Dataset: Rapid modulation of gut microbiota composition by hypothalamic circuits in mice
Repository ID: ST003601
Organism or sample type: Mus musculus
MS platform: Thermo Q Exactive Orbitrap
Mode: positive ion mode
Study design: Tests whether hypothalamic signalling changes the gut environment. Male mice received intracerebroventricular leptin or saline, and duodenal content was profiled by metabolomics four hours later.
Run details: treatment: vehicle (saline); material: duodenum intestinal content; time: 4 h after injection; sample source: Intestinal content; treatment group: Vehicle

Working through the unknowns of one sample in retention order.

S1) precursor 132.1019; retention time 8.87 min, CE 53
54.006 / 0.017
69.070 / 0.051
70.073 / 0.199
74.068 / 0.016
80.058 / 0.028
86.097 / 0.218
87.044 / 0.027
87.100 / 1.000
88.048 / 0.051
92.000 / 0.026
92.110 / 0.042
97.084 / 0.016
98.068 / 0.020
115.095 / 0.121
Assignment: Ion formula C6H14NO2+; adduct and structure open. May be an in-source fragment. Much of the strong signal is not assigned to this ion.

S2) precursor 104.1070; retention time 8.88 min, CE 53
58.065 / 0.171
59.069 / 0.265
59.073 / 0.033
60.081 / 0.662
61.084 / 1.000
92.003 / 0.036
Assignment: Ion formula C5H14NO+; adduct and structure open. May be an in-source fragment. Much of the strong signal is not assigned to this ion.

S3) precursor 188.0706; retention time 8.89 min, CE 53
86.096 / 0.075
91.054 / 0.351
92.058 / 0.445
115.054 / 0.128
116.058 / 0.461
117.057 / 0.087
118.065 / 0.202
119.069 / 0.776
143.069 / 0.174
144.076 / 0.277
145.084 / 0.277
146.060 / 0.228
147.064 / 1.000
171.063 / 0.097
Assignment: Ion formula C11H10NO2+; adduct and structure open. Much of the strong signal is not assigned to this ion.

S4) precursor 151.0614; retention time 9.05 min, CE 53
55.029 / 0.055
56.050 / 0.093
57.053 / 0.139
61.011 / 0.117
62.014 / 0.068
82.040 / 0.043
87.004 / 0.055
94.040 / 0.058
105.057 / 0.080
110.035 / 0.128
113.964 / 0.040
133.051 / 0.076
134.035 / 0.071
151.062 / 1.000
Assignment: Ion formula C5H12NO2S+; adduct and structure open. The selected precursor is its M+1 isotope peak.

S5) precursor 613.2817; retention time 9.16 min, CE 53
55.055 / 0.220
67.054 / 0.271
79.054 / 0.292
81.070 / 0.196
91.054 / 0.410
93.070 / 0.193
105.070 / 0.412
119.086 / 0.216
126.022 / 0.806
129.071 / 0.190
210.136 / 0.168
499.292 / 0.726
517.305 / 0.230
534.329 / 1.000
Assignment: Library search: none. No confident formula. Fragments with one fitting formula: 119.086 C9H11+, 105.070 C8H9+, 93.070 C7H9+, 91.054 C7H7+, 81.070 C6H9+, 79.054 C6H7+, 67.054 C5H7+, 55.055 C4H7+. Commonly read as 91.054 (benzyl or tropylium), though other structures fit.

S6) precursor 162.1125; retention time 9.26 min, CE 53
57.034 / 0.090 [C3H5O+]
58.065 / 0.304 [C3H8N+]
59.073 / 0.136
60.081 / 0.920 [C3H10N+]
61.084 / 0.206
80.049 / 0.149 [C5H6N+ (C2H10O3 lost)]
85.029 / 0.210 [C4H5O2+ (C3H11NO lost)]
86.032 / 0.130
87.033 / 0.298
102.091 / 0.293 [C5H12NO+ (C2H4O2 lost)]
104.042 / 0.238
104.096 / 0.127
105.043 / 1.000
123.055 / 0.310
Assignment: Ion formula C7H16NO3+; adduct and structure open. Likely class: Organonitrogen compounds. Confidence 1.00.

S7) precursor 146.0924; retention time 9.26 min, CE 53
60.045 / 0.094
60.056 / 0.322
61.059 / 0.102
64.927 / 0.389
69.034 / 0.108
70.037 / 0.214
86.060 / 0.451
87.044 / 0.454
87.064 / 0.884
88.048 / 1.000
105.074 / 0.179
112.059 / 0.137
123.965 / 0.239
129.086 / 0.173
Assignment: Likely formula C5H11N3O2 ([M+H]+, ion C5H12N3O2+). Much of the strong signal is not assigned to this ion.

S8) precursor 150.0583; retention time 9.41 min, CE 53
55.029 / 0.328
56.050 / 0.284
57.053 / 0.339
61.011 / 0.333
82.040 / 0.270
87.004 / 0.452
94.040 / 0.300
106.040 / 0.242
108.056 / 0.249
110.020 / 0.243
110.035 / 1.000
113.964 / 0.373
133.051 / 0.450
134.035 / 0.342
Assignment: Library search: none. No confident formula. Fragments with one fitting formula: 56.050 C3H6N+.
